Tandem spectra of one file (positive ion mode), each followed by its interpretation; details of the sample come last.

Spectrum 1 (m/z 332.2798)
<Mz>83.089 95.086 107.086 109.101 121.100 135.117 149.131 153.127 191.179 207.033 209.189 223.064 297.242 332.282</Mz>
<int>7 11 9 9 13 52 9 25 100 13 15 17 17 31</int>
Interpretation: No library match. Ranked ion formulas (unconfirmed): C18H38NO4+, score 0.33. Mass differences fit H2O + NH3 to 297.242. Small ions: 109.101 C8H13+, 107.086 C8H11+, 95.086 C7H11+. Retention time: 0.9 min.

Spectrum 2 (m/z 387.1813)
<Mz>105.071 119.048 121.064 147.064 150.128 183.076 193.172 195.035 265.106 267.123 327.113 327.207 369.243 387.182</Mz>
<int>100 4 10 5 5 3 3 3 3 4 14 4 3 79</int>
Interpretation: Ion formula probably C23H23N4O2+. Retention time: 0.6 min.
Fragment ions: 387.182: precursor; 327.113: C21H15N2O2+ loss of C2H8N2; 267.123: C15H15N4O+ loss of C8H8O; 150.128: C10H16N+; 105.071: C8H9+

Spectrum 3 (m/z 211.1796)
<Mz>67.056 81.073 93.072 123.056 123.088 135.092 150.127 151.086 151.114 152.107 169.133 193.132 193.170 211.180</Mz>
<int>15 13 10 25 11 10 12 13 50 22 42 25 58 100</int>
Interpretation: Composition C12H23N2O+; not identified further. This scan alone may not settle the call. Retention time: 0.6 min.

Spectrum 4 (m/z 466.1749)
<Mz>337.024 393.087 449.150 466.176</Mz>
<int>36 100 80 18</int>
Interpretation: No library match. Ranked ion formulas (unconfirmed): C25H30ClNNaO4+, score 0.09. Mass differences fit NH3 to 449.150. Retention time: 0.9 min.

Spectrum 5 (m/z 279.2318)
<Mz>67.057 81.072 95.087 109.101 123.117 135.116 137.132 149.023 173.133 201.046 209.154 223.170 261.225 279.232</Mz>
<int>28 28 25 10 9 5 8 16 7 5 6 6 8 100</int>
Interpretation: Composition C18H31O2+; not identified further. This scan alone may not settle the call. Retention time: 0.8 min.

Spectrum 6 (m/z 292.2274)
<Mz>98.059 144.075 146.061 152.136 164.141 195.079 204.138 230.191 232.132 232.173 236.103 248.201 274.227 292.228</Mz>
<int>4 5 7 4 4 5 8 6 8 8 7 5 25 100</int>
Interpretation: Ion formula probably C18H30NO2+. Retention time: 0.9 min.

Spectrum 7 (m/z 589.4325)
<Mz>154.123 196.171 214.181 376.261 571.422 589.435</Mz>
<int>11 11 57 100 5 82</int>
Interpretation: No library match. Ranked ion formulas (unconfirmed): C33H57N4O5+, score 0.33. Retention time: 0.6 min.

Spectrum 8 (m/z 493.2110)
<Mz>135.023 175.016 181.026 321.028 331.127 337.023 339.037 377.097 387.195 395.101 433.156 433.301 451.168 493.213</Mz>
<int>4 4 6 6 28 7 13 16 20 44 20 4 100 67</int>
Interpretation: Ion formula probably C22H39O8P2+. This ion alone may not settle the call. Retention time: 0.9 min.
Fragment ions: 493.213: precursor; 451.168: C19H33O8P2+ loss of C3H6; 433.156: C19H31O7P2+ loss of C3H8O; 395.101: C15H25O8P2+ loss of C7H14; 337.023: C11H15O8P2+ loss of C11H24; 321.028: C11H15O7P2+ loss of C11H24O; 181.026: C5H10O5P+

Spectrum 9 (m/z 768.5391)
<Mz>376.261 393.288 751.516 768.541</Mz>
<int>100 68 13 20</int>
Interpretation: Ion formula probably C42H70N7O6+. This ion alone may not settle the call. Retention time: 0.6 min.
Fragment ions: 768.541: precursor; 751.516: C42H67N6O6+ loss of NH3; 393.288: C21H37N4O3+; 376.261: C21H34N3O3+

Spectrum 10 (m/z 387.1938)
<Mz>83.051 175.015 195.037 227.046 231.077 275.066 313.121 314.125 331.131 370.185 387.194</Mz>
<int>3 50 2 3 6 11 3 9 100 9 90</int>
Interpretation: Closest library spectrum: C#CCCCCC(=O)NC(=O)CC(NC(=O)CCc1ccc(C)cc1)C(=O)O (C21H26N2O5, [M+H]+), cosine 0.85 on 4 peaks; too weak to name it. No confident formula. Retention time: 0.8 min.

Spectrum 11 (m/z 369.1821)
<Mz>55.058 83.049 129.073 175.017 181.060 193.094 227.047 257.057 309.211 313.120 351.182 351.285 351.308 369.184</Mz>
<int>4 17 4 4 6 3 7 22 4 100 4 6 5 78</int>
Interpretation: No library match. No confident formula. Mass differences fit C4H8 to 313.120. Small ions: 83.049 C5H7O+. Retention time: 0.9 min.

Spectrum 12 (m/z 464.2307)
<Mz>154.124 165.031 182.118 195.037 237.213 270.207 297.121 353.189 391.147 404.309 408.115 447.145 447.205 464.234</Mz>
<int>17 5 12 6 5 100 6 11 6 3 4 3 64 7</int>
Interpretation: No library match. No confident formula. Mass differences fit NH3 to 447.205. Small ions: 154.124 C9H16NO+. Retention time: 0.9 min.

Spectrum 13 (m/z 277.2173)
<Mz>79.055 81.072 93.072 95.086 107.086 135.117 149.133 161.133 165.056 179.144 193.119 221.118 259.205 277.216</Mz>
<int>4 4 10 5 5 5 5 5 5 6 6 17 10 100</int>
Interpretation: Ion formula probably C18H29O2+. Retention time: 0.8 min.

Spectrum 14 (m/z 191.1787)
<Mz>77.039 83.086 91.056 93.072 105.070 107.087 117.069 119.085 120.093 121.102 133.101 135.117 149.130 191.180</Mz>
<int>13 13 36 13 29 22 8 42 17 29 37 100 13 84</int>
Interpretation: Composition C14H23+; not identified further. This scan alone may not settle the call. Retention time: 0.9 min.
Fragment ions: 191.180: precursor; 135.117: C10H15+ loss of C4H8; 133.101: C10H13+ loss of C4H10; 121.102: C9H13+ loss of C5H10; 120.093: C9H12+•; 107.087: C8H11+ loss of C6H12; 105.070: C8H9+ loss of C6H14; 83.086: C6H11+ loss of C8H12; 77.039: C6H5+ loss of C8H18

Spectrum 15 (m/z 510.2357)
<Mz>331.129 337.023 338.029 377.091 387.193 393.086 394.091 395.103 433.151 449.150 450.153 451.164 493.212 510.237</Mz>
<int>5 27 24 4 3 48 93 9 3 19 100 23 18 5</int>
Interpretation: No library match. No confident formula. Mass differences fit NH3 to 493.212, C3H9N to 451.164. Retention time: 0.9 min.

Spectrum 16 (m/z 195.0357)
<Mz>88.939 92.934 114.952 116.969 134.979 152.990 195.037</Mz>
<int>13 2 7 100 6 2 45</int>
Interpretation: Reads as inorganic or metal-containing ion. Retention time: 0.9 min.

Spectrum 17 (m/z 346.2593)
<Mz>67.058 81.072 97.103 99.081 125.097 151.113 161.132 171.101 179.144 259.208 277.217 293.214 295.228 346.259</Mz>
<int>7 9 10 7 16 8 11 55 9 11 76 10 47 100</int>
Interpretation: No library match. Ranked ion formulas (unconfirmed): C18H36NO5+, score 0.87. Assuming C18H36NO5+: fragments: 293.214 C18H29O3+, 179.144 C12H19O+, 171.101 C9H15O3+, 161.132 C12H17+, 151.113 C10H15O+, 125.097 C8H13O+, 99.081 C6H11O+. Retention time: 0.6 min.

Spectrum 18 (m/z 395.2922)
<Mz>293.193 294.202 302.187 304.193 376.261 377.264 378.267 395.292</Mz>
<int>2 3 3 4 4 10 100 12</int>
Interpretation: Ion formula probably C21H37N4O3+. What was isolated is the M+2 isotope of that ion. Retention time: 0.6 min.

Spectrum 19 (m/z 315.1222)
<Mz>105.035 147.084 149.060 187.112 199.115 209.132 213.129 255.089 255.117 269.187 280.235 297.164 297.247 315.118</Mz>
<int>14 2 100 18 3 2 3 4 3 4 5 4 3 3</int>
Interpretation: Likely Diethylene glycol dibenzoate, O=C(OCCOCCOC(=O)c1ccccc1)c1ccccc1 (C18H18O5, [M+H]+). This scan alone may not settle the call. Retention time: 0.7 min.
Structure candidates for C18H18O5 [M+H]+, most likely first: Diethylene glycol dibenzoate, O=C(OCCOCCOC(=O)c1ccccc1)c1ccccc1 (81%); none of these (19%)
Fragment ions: 187.112: C13H15O+ loss of C5H4O4; 149.060: C9H9O2+ loss of C9H10O3; 105.035: C7H5O+ benzoyl

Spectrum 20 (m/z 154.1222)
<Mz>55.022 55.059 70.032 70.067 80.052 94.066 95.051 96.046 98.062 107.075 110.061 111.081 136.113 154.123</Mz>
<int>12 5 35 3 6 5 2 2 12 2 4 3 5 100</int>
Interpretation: Ion formula probably C9H16NO+. This scan alone may not settle the call. Retention time: 0.6 min.

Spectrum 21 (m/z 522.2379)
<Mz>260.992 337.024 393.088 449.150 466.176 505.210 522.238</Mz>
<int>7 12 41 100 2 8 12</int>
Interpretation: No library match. Ranked ion formulas (unconfirmed): C23H40NO10S+, score 0.45. Retention time: 0.9 min.

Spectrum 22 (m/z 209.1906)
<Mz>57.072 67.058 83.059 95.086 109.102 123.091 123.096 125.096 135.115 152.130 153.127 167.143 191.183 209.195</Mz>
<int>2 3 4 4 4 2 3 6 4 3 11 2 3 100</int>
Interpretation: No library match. No confident formula. Mass differences fit C3H6 to 167.143. Small ions: 109.102 C8H13+, 95.086 C7H11+. Retention time: 0.9 min.

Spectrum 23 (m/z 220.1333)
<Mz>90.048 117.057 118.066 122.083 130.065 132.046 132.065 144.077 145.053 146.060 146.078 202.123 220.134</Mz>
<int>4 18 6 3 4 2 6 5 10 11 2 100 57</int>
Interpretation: C13H18NO2+; most likely C13H17NO2 as [M+H]+. No structure assigned. Retention time: 0.6 min.
Fragment ions: 220.134: precursor; 202.123: C13H16NO+ loss of H2O; 146.060: C9H8NO+ loss of C4H10O; 145.053: C9H7NO+•; 130.065: C9H8N+ loss of C4H10O2; 118.066: C8H8N+ loss of C5H10O2; 117.057: C8H7N+•

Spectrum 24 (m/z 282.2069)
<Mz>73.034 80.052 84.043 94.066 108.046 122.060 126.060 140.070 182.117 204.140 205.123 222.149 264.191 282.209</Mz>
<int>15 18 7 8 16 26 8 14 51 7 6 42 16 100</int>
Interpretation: Ion formula probably C16H28NO3+. Retention time: 0.6 min.
Structure candidates for C16H27NO3 [M+H]+, most likely first: 1-(2,5-diethoxyphenyl)-2-(propan-2-ylamino)propan-1-ol, CCOc1ccc(OCC)c(C(O)C(C)NC(C)C)c1 (10%); CC(=NC(CO)CC(C)C)C1=C(O)CC(C)(C)CC1=O (8%); CC(C)(O)C(C)(C)N1C(=O)CC2(CCCCCC2)C1=O (5%); none of these (77%)
Fragment ions: 282.209: precursor; 222.149: C13H20NO2+ loss of C3H8O; 205.123: C13H17O2+ loss of C3H11NO; 204.140: C13H18NO+ loss of C3H10O2; 182.117: C10H16NO2+ loss of C6H12O; 140.070: C7H10NO2+ loss of C9H18O; 122.060: C7H8NO+ loss of C9H20O2; 94.066: C6H8N+ loss of C10H20O3

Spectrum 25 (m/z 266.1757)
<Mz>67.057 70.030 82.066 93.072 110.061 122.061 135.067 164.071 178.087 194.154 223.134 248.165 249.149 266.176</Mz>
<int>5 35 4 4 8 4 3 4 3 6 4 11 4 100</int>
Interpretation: Composition C15H24NO3+; not identified further. Retention time: 0.6 min.

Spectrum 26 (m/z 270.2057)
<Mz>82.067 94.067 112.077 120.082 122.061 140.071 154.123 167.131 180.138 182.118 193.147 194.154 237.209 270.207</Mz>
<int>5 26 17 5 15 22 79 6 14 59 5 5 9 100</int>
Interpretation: Ion formula probably C15H28NO3+. Retention time: 0.8 min.
Fragment ions: 270.207: precursor; 194.154: C12H20NO+ loss of C3H8O2; 182.118: C10H16NO2+ loss of C5H12O; 180.138: C11H18NO+ loss of C4H10O2; 154.123: C9H16NO+ loss of C6H12O2; 140.071: C7H10NO2+ loss of C8H18O; 122.061: C7H8NO+ loss of C8H20O2; 120.082: C8H10N+ loss of C7H18O3; 112.077: C6H10NO+ loss of C9H18O2

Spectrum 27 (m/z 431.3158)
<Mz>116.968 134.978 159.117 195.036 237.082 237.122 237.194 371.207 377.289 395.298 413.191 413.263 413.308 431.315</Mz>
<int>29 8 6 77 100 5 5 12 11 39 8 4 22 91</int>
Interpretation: Ion formula probably C27H43O4+. This scan alone may not settle the call. Retention time: 0.8 min.

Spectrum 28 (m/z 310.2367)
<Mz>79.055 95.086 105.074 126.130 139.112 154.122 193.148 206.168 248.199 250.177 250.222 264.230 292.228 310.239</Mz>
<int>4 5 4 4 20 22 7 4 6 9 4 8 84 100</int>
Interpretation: Ion formula probably C18H32NO3+. Retention time: 0.9 min.
Fragment ions: 310.239: precursor; 292.228: C18H30NO2+ loss of H2O; 154.122: C9H16NO+ loss of C9H16O2; 139.112: C9H15O+ loss of C9H17NO2; 95.086: C7H11+; 79.055: C6H7+

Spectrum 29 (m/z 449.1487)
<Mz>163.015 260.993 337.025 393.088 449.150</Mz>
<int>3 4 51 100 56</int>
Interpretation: Ion formula probably C19H31O8P2+. This scan alone may not settle the call. Retention time: 0.9 min.
Structure candidates for C19H30O8P2 [M+H]+, most likely first: CC(C)(C)c1ccc(OP2(=O)OCC3(COP(=O)(O)OC3)CO2)c(C(C)(C)C)c1 (32%); none of these (68%)
Fragment ions: 449.150: precursor; 393.088: C15H23O8P2+ loss of C4H8; 337.025: C11H15O8P2+ loss of C8H16

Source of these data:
Study organism: Homo sapiens/Rattus norvegicus
Method: QTOF positive mode
Title: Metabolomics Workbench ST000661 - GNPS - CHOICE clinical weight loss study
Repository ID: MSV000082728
